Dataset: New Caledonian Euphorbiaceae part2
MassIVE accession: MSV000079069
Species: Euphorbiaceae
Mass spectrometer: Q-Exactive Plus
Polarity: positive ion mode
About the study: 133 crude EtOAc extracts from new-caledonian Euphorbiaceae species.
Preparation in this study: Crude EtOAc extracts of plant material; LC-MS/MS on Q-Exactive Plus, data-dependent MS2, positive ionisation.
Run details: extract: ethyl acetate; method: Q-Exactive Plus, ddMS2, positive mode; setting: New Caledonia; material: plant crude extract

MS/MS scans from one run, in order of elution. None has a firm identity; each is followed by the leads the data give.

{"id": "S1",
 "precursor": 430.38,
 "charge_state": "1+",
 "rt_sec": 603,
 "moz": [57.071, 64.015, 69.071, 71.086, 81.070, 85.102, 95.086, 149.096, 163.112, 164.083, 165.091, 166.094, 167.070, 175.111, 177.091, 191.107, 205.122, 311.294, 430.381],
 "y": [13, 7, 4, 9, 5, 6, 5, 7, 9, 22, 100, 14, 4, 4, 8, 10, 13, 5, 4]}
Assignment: Low-mass fragments fit 163.112 C11H15O+, 149.096 C10H13O+, 95.086 C7H11+, 85.102 C6H13+, 81.070 C6H9+, 71.086 C5H11+.

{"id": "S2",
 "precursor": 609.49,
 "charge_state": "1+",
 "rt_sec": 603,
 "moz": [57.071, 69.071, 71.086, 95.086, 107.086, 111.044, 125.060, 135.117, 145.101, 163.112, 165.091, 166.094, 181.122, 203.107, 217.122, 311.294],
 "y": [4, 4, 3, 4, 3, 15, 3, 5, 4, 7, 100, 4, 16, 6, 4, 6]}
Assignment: Low-mass fragments fit 163.112 C11H15O+, 135.117 C10H15+, 111.044 C6H7O2+.

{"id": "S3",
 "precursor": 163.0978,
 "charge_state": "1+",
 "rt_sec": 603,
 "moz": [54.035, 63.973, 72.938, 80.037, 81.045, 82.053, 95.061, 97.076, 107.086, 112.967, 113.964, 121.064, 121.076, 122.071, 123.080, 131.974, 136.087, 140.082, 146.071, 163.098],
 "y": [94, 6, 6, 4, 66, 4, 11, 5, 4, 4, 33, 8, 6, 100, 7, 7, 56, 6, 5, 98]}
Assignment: Low-mass fragments fit 146.071 C8H8N3+, 136.087 C7H10N3+, 123.080 C8H11O+, 122.071 C6H8N3+, 121.076 C7H9N2+, 95.061 C5H7N2+, 81.045 C4H5N2+.

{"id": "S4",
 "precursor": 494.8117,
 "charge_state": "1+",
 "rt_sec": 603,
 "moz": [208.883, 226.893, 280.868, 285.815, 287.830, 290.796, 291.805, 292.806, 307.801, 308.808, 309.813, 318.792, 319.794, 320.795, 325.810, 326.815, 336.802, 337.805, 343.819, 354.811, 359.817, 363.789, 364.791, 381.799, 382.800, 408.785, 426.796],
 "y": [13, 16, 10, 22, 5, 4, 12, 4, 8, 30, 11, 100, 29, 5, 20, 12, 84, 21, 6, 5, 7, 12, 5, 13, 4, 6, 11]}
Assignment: Reads as inorganic or metal-containing ion.

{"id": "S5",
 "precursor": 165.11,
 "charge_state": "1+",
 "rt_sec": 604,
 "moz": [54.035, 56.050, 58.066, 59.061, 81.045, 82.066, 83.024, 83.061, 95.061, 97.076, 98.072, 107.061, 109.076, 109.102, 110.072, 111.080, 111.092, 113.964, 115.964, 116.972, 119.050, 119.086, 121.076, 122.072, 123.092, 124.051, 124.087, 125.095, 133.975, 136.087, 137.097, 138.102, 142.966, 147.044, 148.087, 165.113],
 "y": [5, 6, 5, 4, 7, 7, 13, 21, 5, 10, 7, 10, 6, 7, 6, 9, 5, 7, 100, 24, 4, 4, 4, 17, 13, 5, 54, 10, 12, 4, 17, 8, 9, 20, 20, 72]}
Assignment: Low-mass fragments fit 98.072 C4H8N3+, 97.076 C5H9N2+, 83.061 C4H7N2+, 82.066 C5H8N+.

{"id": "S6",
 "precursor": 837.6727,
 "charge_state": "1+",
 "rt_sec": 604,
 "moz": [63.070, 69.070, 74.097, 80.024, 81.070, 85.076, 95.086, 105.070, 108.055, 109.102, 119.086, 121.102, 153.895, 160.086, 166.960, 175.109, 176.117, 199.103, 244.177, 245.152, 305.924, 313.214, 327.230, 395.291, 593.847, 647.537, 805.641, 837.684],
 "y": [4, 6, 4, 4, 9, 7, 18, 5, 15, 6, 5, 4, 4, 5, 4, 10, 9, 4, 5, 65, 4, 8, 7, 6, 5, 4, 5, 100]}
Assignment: Low-mass fragments fit 119.086 C9H11+, 109.102 C8H13+, 105.070 C8H9+, 95.086 C7H11+, 85.076 C4H9N2+, 81.070 C6H9+, 69.070 C5H9+.

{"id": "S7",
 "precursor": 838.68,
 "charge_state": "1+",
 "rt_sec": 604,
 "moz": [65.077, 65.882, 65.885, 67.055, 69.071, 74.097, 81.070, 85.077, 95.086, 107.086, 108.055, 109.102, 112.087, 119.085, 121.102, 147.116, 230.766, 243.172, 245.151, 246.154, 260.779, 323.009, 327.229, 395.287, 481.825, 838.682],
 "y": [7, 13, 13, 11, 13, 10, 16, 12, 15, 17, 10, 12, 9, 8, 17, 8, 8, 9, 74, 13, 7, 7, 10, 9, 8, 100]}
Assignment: Low-mass fragments fit 119.085 C9H11+, 112.087 C5H10N3+, 109.102 C8H13+, 107.086 C8H11+, 95.086 C7H11+, 85.077 C4H9N2+, 81.070 C6H9+, 74.097 C4H12N+, 67.055 C5H7+.

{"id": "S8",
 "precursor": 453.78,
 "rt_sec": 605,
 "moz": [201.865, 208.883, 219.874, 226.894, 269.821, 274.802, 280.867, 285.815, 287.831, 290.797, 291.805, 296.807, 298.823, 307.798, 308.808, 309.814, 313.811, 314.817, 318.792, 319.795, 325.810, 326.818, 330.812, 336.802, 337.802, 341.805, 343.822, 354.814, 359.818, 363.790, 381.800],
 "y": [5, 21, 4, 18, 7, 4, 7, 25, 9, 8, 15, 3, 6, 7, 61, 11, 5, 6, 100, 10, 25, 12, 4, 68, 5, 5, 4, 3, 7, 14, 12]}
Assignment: Reads as inorganic or metal-containing ion.
